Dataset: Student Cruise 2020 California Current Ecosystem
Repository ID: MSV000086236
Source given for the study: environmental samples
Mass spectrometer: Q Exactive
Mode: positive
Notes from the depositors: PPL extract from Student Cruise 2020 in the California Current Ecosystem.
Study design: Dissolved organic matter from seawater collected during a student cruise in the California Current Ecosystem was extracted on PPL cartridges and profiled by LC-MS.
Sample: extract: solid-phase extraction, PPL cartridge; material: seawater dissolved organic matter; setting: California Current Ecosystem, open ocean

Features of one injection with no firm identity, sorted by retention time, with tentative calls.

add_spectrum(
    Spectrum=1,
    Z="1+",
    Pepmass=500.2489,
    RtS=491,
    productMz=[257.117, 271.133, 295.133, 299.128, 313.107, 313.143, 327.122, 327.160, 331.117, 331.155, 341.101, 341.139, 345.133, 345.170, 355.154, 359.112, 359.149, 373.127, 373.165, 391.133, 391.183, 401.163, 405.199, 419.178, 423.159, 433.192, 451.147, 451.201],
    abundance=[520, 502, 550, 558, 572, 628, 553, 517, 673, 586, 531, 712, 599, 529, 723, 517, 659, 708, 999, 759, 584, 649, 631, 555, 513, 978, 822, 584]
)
Tentative composition C24H38NO10+. Some main peaks are unassigned, so the spectrum may be mixed.

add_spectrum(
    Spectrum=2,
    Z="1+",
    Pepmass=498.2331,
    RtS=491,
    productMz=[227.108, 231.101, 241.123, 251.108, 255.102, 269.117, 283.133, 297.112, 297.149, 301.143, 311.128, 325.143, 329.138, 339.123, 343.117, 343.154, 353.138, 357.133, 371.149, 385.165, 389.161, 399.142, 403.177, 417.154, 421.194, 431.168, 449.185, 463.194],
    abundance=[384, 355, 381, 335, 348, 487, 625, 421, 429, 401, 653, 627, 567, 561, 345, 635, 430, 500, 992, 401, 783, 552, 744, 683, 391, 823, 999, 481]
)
Likely formula C24H32O10 ([M+NH4]+, ion C24H36NO10+).

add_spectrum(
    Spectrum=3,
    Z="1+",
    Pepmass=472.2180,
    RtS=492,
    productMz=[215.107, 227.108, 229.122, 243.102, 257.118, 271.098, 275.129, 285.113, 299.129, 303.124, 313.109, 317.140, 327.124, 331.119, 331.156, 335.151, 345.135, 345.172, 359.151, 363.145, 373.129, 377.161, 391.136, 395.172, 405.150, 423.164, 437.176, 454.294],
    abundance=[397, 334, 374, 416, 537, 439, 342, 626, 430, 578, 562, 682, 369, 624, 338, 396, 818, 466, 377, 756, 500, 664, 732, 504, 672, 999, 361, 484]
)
Likely formula C22H30O10 ([M+NH4]+, ion C22H34NO10+).

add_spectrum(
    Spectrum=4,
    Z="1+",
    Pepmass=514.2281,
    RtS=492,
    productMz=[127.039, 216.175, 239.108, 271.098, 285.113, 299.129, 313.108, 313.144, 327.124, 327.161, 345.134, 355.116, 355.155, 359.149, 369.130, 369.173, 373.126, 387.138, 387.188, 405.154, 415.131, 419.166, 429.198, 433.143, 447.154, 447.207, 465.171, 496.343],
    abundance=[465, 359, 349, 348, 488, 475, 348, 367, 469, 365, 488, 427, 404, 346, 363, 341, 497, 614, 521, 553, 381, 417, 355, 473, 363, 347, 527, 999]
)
Tentative composition C24H36NO11+. This scan alone may not settle the call.

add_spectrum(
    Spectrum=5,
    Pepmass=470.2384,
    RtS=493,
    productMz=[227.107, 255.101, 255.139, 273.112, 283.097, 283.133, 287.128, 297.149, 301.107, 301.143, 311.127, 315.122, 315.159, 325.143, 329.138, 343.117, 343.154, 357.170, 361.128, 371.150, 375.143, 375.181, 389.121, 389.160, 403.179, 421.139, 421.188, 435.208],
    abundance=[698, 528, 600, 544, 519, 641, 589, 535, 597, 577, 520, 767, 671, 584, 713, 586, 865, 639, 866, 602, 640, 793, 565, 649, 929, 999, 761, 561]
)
Composition C23H36NO9+; not identified further.

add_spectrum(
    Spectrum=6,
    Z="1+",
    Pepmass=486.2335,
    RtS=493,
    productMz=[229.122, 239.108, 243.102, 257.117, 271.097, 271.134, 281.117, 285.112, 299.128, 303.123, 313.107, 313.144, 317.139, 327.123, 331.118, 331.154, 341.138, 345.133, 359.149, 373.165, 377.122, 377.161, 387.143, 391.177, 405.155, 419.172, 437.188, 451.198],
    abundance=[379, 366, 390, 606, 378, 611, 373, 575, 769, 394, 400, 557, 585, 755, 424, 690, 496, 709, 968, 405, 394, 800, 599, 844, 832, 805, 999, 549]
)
Composition C23H36NO10+; not identified further.

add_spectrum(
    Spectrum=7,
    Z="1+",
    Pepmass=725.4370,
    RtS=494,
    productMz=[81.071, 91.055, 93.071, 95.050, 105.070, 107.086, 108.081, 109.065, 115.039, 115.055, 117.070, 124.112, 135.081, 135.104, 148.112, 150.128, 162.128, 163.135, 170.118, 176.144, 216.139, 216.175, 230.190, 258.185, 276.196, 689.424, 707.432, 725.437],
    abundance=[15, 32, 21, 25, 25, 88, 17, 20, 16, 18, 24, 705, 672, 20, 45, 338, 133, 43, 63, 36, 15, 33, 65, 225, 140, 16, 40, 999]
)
Small ions: 162.128 C11H16N+, 150.128 C10H16N+, 135.081 C9H11O+, 124.112 C8H14N+, 107.086 C8H11+. No confident formula. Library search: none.

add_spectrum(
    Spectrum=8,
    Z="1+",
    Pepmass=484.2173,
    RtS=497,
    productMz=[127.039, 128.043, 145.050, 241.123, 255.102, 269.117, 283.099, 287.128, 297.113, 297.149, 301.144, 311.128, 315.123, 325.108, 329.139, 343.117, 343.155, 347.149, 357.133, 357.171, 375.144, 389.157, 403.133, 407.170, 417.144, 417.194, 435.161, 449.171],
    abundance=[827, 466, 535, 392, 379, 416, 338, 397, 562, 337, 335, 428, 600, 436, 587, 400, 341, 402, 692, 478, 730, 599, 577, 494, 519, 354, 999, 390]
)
Composition C23H34NO10+; not identified further. This scan alone may not settle the call.

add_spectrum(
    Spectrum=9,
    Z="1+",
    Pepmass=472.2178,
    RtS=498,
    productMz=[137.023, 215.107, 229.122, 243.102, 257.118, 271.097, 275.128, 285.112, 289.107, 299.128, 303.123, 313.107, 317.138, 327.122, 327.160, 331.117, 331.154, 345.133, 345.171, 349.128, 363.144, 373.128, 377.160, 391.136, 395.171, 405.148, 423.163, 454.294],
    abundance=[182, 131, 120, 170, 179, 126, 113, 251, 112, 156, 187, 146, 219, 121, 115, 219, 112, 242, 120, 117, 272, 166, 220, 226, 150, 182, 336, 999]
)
Likely formula C22H30O10 ([M+NH4]+, ion C22H34NO10+).

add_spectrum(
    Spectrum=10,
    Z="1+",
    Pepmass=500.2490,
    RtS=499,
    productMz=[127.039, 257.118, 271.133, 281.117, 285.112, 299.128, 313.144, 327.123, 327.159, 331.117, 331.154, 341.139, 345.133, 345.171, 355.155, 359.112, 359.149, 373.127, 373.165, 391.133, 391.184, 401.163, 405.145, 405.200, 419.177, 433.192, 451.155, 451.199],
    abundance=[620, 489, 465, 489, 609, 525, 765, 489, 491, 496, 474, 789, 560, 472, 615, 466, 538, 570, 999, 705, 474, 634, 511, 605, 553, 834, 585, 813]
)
Tentative composition C24H38NO10+.

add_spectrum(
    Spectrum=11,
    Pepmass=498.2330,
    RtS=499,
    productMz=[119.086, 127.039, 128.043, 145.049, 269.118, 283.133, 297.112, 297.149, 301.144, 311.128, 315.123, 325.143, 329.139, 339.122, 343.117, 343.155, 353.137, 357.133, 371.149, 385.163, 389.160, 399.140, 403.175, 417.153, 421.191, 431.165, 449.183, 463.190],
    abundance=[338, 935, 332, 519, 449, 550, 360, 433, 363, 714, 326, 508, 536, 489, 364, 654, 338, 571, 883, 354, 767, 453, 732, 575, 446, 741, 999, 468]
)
Likely formula C24H32O10 ([M+NH4]+, ion C24H36NO10+).

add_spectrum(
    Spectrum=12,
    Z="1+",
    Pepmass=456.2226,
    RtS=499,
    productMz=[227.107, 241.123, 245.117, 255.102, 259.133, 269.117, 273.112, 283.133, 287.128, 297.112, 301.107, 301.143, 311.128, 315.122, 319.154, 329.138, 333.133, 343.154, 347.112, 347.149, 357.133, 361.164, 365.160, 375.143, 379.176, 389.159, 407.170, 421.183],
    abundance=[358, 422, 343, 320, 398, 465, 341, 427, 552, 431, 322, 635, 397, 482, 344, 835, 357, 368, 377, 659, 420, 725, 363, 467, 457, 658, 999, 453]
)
Likely formula C22H30O9 ([M+NH4]+, ion C22H34NO9+).

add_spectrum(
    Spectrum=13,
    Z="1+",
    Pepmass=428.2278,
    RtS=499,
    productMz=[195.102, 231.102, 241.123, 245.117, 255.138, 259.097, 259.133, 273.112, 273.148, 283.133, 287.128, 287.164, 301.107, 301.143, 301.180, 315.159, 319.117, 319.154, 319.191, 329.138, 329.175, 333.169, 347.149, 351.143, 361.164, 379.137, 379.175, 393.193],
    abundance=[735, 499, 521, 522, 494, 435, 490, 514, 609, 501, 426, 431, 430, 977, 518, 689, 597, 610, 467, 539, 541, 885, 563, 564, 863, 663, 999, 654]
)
Likely formula C21H30O8 ([M+NH4]+, ion C21H34NO8+).

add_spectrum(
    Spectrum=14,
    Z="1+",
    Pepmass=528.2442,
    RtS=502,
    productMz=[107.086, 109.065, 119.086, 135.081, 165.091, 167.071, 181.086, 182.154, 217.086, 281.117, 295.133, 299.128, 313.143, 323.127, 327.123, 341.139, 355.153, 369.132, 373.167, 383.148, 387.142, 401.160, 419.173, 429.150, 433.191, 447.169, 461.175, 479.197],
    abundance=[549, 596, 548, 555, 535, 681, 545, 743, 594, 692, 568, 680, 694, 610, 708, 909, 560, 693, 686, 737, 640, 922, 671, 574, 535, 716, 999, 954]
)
Tentative composition C25H38NO11+. Another ion of the same compound would help confirm this.

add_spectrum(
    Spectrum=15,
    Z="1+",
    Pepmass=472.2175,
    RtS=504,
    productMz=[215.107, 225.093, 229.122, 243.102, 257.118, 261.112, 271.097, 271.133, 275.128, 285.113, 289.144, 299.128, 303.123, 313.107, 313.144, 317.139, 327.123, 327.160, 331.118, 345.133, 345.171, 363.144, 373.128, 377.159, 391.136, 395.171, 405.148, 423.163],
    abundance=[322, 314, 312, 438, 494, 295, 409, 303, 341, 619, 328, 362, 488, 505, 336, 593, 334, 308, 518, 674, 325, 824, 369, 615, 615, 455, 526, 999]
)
Likely formula C22H30O10 ([M+NH4]+, ion C22H34NO10+).

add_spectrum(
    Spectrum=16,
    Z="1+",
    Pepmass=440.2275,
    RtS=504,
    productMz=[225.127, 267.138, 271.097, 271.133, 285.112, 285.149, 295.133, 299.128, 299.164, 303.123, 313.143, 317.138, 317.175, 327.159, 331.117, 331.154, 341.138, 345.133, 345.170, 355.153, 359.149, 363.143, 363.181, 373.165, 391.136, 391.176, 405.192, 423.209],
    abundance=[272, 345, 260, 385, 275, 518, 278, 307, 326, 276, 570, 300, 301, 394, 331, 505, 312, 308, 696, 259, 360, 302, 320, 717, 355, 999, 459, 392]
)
Likely formula C22H30O8 ([M+NH4]+, ion C22H34NO8+).

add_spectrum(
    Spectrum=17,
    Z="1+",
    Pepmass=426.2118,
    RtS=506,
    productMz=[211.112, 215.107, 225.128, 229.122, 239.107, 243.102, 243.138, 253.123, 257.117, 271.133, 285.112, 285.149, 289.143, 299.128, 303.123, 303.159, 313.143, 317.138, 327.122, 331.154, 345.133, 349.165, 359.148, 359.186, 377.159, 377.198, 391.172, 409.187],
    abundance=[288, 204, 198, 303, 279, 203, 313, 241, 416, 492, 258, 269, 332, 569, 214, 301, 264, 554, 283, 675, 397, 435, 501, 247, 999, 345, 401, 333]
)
Likely formula C21H28O8 ([M+NH4]+, ion C21H32NO8+).

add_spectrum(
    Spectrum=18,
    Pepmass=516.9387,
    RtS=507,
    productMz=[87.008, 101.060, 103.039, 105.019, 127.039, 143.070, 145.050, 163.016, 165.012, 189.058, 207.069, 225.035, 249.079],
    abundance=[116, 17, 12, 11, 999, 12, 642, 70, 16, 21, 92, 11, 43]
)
Small ions: 127.039 C6H7O3+, 87.008 C3H3O3+. No confident formula. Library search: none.

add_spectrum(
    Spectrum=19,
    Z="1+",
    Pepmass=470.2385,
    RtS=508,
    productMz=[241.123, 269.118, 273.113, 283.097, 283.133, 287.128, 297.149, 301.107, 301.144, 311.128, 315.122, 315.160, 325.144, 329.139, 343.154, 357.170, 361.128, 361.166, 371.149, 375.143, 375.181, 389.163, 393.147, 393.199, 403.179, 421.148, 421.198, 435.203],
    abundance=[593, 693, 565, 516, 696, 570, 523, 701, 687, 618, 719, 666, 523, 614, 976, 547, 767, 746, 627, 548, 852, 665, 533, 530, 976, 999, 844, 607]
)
Likely formula C23H32O9 ([M+NH4]+, ion C23H36NO9+).
